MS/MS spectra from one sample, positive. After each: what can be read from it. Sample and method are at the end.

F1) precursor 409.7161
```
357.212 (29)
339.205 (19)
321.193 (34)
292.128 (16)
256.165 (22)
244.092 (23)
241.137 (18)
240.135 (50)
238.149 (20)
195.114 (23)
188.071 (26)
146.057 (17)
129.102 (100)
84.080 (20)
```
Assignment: Low-mass fragments fit 84.080 C5H10N+. Elutes at 1.3 min.

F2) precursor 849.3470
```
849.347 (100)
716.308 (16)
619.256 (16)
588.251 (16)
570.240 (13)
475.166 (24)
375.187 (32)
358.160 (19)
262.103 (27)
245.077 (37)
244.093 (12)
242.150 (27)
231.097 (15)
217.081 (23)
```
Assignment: Ion formula probably C33H53N8O18+. Elutes at 1.3 min.
Annotated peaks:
- 242.150 C11H20N3O3+
- 849.347 C33H53N8O18+ (precursor)

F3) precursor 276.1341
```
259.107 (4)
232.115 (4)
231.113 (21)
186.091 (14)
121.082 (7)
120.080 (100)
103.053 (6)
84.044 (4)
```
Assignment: Tentatively Cyclo(S-Phe-S-Gln), NC(=O)CCC1NC(=O)C(Cc2ccccc2)NC1=O or a related isomer (C14H17N3O3, [M+H]+). Elutes at 1.3 min.
Annotated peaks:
- 84.044 C4H6NO+
- 103.053 C8H7+
- 120.080 C8H10N+
- 186.091 C12H12NO+ loss of C2H6N2O2
- 231.113 C13H15N2O2+ loss of CH3NO
Ranked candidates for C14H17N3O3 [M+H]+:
- Cyclo(S-Phe-S-Gln), NC(=O)CCC1NC(=O)C(Cc2ccccc2)NC1=O 0.66
- not listed 0.34

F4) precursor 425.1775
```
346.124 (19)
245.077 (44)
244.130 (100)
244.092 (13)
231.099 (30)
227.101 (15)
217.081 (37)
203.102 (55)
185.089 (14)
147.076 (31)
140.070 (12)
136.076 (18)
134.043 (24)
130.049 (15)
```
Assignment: Low-mass fragments fit 130.049 C5H8NO3+. Elutes at 1.3 min.

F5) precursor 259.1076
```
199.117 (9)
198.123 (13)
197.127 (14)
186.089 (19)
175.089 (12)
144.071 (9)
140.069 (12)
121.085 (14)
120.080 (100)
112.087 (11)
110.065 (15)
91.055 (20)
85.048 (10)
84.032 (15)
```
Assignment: Ion formula probably C14H15N2O3+. Elutes at 1.3 min.
Annotated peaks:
- 120.080 C8H10N+
- 140.069 C7H10NO2+

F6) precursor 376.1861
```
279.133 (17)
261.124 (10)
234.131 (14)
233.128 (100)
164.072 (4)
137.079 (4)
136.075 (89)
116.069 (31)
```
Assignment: Tentatively Pro-Tyr-Pro, O=C(NC(Cc1ccc(O)cc1)C(=O)N1CCCC1C(=O)O)C1CCCN1 or a related isomer (C19H25N3O5, [M+H]+). Elutes at 1.4 min.
Annotated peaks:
- 116.069 C5H10NO2+
- 136.075 C8H10NO+
- 233.128 C13H17N2O2+
- 279.133 C14H19N2O4+ loss of C5H7NO
Ranked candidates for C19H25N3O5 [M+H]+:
- Pro-Tyr-Pro, O=C(NC(Cc1ccc(O)cc1)C(=O)N1CCCC1C(=O)O)C1CCCN1 0.64
- Tyr-Pro-Pro, NC(Cc1ccc(O)cc1)C(=O)N1CCCC1C(=O)N1CCCC1C(=O)O 0.08
- not listed 0.28

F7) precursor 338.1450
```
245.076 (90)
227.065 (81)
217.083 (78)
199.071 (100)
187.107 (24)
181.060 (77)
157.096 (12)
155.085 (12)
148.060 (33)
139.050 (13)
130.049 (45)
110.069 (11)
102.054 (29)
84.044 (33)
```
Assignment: Low-mass fragments fit 155.085 C12H11+, 130.049 C5H8NO3+, 102.054 C4H8NO2+, 84.044 C4H6NO+. Elutes at 1.4 min.

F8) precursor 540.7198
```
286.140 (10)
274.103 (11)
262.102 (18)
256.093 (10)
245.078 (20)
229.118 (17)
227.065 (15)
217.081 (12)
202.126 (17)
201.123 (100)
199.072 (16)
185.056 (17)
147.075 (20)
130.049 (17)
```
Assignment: Low-mass fragments fit 147.075 C5H11N2O3+, 130.049 C5H8NO3+. Elutes at 1.5 min.

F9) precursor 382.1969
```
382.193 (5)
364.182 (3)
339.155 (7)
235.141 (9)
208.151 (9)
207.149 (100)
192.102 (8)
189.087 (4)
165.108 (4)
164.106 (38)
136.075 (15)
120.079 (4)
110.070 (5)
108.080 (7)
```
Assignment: Ion formula probably C18H28N3O6+. Elutes at 1.6 min.
Annotated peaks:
- 108.080 C7H10N+
- 110.070 C5H8N3+
- 136.075 C8H10NO+
- 164.106 C10H14NO+
- 192.102 C11H14NO2+
- 207.149 C12H19N2O+
- 235.141 C13H19N2O2+
- 339.155 C16H23N2O6+ loss of C2H5N
- 382.193 C18H28N3O6+ (precursor)

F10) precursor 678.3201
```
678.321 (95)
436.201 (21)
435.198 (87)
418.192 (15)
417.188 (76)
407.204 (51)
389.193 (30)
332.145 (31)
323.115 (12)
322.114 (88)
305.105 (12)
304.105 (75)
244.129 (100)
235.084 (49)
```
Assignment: Ion formula probably C29H44N9O10+. Elutes at 1.7 min.

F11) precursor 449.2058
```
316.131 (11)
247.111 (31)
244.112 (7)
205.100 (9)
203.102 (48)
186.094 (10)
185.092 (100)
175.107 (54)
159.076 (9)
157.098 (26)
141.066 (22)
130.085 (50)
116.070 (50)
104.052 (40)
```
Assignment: Tentatively CSCCC(NC(=O)C(NC(=O)C(N)C(C)O)C(C)O)C(=O)N1CCCC1C(=O)O or a related isomer (C18H32N4O7S, [M+H]+). Elutes at 1.8 min.
Annotated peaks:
- 104.052 C4H10NS+
- 116.070 C5H10NO2+
- 130.085 C6H12NO2+
- 141.066 C6H9N2O2+
- 157.098 C7H13N2O2+
- 159.076 C6H11N2O3+
- 175.107 C7H15N2O3+
- 185.092 C8H13N2O3+
- 203.102 C8H15N2O4+
- 247.111 C10H19N2O3S+
- 316.131 C13H22N3O4S+
Ranked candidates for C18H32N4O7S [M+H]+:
- CSCCC(NC(=O)C(NC(=O)C(N)C(C)O)C(C)O)C(=O)N1CCCC1C(=O)O 0.60
- not listed 0.40

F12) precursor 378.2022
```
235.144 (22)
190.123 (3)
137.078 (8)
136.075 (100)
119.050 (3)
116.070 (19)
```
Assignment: [M+H]+ of C19H27N3O5; probably Tyr-Val-Pro, CC(C)C(NC(=O)C(N)Cc1ccc(O)cc1)C(=O)N1CCCC1C(=O)O or a near isomer. Likely class: Carboxylic acids and derivatives. Elutes at 1.8 min.
Annotated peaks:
- 116.070 C5H10NO2+
- 136.075 C8H10NO+
- 235.144 C13H19N2O2+
Ranked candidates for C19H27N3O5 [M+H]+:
- Tyr-Val-Pro, CC(C)C(NC(=O)C(N)Cc1ccc(O)cc1)C(=O)N1CCCC1C(=O)O 0.79
- not listed 0.21

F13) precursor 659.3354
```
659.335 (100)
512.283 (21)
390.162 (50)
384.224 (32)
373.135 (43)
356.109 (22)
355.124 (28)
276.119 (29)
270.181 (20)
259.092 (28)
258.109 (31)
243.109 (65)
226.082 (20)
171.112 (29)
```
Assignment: Ion C27H47N8O11+, likely [M+H]+ of C27H46N8O11; structure open. Elutes at 1.8 min.
Annotated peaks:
- 171.112 C8H15N2O2+
- 373.135 C14H21N4O8+
- 659.335 C27H47N8O11+ (precursor)
Ranked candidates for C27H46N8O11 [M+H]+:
- CCC(C)C(N)C(=O)NCC(=O)NC(C(=O)NC(CC(N)=O)C(=O)NC(CCC(N)=O)C(=O)NC(CCC(=O)O)C(=O)O)C(C)C (in silico) 0.16
- not listed 0.84

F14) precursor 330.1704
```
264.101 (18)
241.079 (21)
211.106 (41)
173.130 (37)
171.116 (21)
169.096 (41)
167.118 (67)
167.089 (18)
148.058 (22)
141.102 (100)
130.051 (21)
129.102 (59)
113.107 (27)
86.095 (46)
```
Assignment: Low-mass fragments fit 171.116 C13H15+, 113.107 C6H13N2+, 86.095 C5H12N+. Elutes at 1.8 min.

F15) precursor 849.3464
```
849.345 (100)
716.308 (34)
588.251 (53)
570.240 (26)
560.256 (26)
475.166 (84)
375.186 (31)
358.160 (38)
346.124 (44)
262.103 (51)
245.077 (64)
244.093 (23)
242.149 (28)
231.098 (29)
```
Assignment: Ion formula probably C33H53N8O18+. Elutes at 1.9 min.
Annotated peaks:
- 242.149 C11H20N3O3+
- 849.345 C33H53N8O18+ (precursor)

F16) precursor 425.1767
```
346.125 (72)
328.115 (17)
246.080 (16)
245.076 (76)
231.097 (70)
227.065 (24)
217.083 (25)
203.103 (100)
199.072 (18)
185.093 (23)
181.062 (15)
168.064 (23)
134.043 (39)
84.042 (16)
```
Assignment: Not annotated. Elutes at 1.9 min.

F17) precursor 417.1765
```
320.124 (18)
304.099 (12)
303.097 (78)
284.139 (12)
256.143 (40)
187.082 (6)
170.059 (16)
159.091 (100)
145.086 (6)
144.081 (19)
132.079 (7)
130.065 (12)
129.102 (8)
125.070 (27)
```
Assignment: [M+H]+ of C20H24N4O6; probably O=C(O)CC(NC(=O)C(Cc1c[nH]c2ccccc12)NC(=O)C1CCCN1)C(=O)O or a near isomer. Elutes at 2.0 min.
Annotated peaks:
- 125.070 C6H9N2O+
- 129.102 C6H13N2O+
- 130.065 C9H8N+
- 132.079 C9H10N+
- 144.081 C10H10N+
- 159.091 C10H11N2+
- 170.059 C11H8NO+
- 187.082 C6H11N4O3+
- 256.143 C15H18N3O+
- 284.139 C16H18N3O2+
- 303.097 C15H15N2O5+
- 320.124 C15H18N3O5+ loss of C5H7NO
Ranked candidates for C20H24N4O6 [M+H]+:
- O=C(O)CC(NC(=O)C(Cc1c[nH]c2ccccc12)NC(=O)C1CCCN1)C(=O)O 0.74
- not listed 0.26

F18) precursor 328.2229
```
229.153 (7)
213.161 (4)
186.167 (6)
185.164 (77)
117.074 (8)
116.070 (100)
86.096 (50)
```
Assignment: Tentatively Leu-Val-Pro, CC(C)CC(N)C(=O)NC(C(=O)N1CCCC1C(=O)O)C(C)C or a related isomer (C16H29N3O4, [M+H]+). Likely class: Carboxylic acids and derivatives. Elutes at 2.0 min.
Annotated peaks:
- 86.096 C5H12N+
- 116.070 C5H10NO2+
- 185.164 C10H21N2O+
- 229.153 C11H21N2O3+ loss of C5H9NO
Ranked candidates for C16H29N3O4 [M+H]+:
- Ile-Val-Pro, CCC(C)C(N)C(=O)NC(C(=O)N1CCCC1C(=O)O)C(C)C 0.10
- Val-Ile-Pro, CCC(C)C(NC(=O)C(N)C(C)C)C(=O)N1CCCC1C(=O)O 0.08
- Leu-Val-Pro, CC(C)CC(N)C(=O)NC(C(=O)N1CCCC1C(=O)O)C(C)C 0.06
- Val-Leu-Pro, CC(C)CC(NC(=O)C(N)C(C)C)C(=O)N1CCCC1C(=O)O 0.04
- not listed 0.72

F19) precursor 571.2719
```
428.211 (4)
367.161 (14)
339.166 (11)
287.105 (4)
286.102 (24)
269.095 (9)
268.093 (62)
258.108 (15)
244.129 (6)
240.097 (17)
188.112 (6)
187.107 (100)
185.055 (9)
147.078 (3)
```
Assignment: Ion C24H39N6O10+, likely [M+H]+ of C24H38N6O10; structure open. Elutes at 2.0 min.
Annotated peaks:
- 187.107 C8H15N2O3+
- 240.097 C10H14N3O4+
- 244.129 C10H18N3O4+
- 258.108 C10H16N3O5+
- 286.102 C11H16N3O6+
- 339.166 C15H23N4O5+

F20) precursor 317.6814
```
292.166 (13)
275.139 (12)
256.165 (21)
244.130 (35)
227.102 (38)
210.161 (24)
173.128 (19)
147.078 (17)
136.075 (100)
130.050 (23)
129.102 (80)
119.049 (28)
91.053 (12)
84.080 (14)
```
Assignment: Low-mass fragments fit 84.080 C5H10N+. Elutes at 2.2 min.

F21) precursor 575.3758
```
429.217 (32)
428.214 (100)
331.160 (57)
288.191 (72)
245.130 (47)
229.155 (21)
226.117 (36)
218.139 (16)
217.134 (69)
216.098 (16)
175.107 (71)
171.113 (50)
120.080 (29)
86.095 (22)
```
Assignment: Ion formula probably C26H51N6O8+. Elutes at 2.2 min.
Annotated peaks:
- 86.095 C5H12N+
- 120.080 C8H10N+
- 171.113 C8H15N2O2+
- 175.107 C7H15N2O3+
- 216.098 C8H14N3O4+
- 217.134 C13H17N2O+
- 226.117 C10H16N3O3+
- 245.130 C19H17+
- 288.191 C13H26N3O4+
- 331.160 C13H23N4O6+

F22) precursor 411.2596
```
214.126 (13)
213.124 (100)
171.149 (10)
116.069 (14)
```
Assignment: [M+H]+ of C20H34N4O5; probably CC(C)C(N)C(=O)NC(C(=O)N1CCCC1C(=O)N1CCCC1C(=O)O)C(C)C or a near isomer. Elutes at 2.2 min.
Annotated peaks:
- 116.069 C5H10NO2+
- 171.149 C9H19N2O+
- 213.124 C10H17N2O3+
Ranked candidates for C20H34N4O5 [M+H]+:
- CC(C)C(N)C(=O)NC(C(=O)N1CCCC1C(=O)N1CCCC1C(=O)O)C(C)C 0.78
- not listed 0.22

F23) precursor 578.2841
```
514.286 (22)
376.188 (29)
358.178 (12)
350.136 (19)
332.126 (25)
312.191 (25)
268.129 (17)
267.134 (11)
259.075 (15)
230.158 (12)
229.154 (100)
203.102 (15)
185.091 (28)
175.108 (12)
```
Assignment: Ion C24H44N5O9S+, likely [M+H]+ of C24H43N5O9S; structure open. Elutes at 2.3 min.
Annotated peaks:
- 175.108 C7H15N2O3+
- 185.091 C8H13N2O3+
- 203.102 C8H15N2O4+
- 229.154 C11H21N2O3+
- 332.126 C13H22N3O5S+
- 350.136 C13H24N3O6S+
- 376.188 C16H30N3O5S+

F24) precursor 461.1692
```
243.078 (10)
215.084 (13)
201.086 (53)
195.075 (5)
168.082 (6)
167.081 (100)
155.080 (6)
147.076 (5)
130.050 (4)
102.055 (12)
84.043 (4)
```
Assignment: Ion formula probably C18H29N4O8S+. Elutes at 2.3 min.
Annotated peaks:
- 84.043 C4H6NO+
- 102.055 C4H8NO2+
- 130.050 C5H8NO3+
- 147.076 C5H11N2O3+
- 155.080 C7H11N2O2+
- 167.081 C8H11N2O2+
- 195.075 C9H11N2O3+
- 201.086 C8H13N2O4+

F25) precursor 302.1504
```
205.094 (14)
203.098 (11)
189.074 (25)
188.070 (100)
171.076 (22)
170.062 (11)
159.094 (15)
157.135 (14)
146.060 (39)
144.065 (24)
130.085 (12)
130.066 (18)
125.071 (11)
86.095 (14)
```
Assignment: Ion C16H20N3O3+, likely [M+H]+ of C16H19N3O3; structure open. This scan alone may not settle the call. Elutes at 2.3 min.
Annotated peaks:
- 86.095 C5H12N+
- 125.071 C6H9N2O+
- 130.066 C9H8N+
- 130.085 C6H12NO2+
- 144.065 C6H10NO3+
- 146.060 C9H8NO+
- 171.076 C7H11N2O3+
- 188.070 C11H10NO2+
- 205.094 C11H13N2O2+ loss of C5H7NO
Ranked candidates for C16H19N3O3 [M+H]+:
- prolyltryptophan, O=C(O)C(Cc1c[nH]c2ccccc12)NC(=O)C1CCCN1 0.14
- not listed 0.86

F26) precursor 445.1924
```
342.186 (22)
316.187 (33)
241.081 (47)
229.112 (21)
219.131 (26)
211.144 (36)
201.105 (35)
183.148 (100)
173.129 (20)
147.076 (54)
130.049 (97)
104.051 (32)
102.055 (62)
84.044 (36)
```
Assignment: Low-mass fragments fit 102.055 C4H8NO2+. Elutes at 2.3 min.

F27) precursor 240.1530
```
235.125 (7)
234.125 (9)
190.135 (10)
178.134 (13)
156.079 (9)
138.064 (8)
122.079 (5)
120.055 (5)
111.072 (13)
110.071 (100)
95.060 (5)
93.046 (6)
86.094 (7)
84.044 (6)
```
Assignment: Low-mass fragments fit 95.060 C5H7N2+. Formula candidates: C12H22N3S+ (48% of fragment height). Elutes at 2.3 min.

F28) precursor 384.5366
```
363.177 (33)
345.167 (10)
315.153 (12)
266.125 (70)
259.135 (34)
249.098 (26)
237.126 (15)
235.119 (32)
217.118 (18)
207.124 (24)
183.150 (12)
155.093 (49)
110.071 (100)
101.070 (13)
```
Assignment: Low-mass fragments fit 101.070 C4H9N2O+. Elutes at 2.4 min.

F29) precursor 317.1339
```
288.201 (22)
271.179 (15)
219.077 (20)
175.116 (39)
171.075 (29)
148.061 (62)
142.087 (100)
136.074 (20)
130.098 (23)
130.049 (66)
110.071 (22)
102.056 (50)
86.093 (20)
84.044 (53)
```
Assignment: Ion formula probably C13H21N2O7+. Elutes at 2.4 min.
Annotated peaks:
- 84.044 C4H6NO+
- 102.056 C4H8NO2+
- 130.049 C5H8NO3+
- 136.074 C8H10NO+
- 142.087 C7H12NO2+
- 171.075 C7H11N2O3+

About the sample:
Source: Staphylococcus aureus
MS platform: impact
Study design: Untargeted LC-MS/MS metabolomics of Staphylococcus aureus strains grown in liquid culture in two media, CA-MHB and RPMI with 10% LB. Cultures were sampled at several time points across growth, which supports comparisons of medium and strain.
Method: positive polarity, MS2
Time: 3.0 h
Medium: CA-MHB
Strain: LAC
Project: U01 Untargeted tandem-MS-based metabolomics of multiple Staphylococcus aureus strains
